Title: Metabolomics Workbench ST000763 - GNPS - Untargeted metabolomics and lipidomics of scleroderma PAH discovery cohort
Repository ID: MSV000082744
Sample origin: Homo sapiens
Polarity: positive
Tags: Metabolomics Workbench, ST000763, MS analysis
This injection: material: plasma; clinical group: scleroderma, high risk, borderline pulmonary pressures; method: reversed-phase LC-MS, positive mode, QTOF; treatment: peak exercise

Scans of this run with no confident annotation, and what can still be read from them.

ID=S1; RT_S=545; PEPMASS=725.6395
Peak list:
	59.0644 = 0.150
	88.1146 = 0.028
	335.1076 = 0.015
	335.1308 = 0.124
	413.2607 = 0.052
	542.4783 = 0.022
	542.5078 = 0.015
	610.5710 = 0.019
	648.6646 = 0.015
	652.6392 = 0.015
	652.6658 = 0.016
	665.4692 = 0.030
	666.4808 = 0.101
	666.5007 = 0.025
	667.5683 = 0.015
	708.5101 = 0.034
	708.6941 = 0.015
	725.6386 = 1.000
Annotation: Tentative composition C43H85N2O6+. Another ion of the same compound would help confirm this.

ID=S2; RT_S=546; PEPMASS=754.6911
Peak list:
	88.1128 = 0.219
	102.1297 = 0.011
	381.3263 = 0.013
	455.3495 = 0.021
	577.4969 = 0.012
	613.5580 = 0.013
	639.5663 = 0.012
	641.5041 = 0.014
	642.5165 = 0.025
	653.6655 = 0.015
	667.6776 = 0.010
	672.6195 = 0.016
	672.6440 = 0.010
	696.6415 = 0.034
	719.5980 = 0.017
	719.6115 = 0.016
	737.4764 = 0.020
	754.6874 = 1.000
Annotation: Tentative composition C46H92NO6+. Confidence 0.54.
Peak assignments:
- m/z 88.1128 C5H14N+
- m/z 672.6195 C40H82NO6+ loss of C6H10
- m/z 754.6874 C46H92NO6+ precursor

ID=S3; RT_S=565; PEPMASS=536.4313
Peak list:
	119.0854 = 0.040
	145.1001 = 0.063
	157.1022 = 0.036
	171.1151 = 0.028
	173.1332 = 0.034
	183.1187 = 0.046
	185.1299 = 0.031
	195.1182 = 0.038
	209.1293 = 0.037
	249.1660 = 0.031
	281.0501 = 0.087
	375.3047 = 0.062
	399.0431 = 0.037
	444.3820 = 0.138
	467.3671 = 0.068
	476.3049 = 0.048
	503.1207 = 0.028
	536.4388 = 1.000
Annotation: Low-mass fragments fit 173.1332 C13H17+, 157.1022 C12H13+, 119.0854 C9H11+.
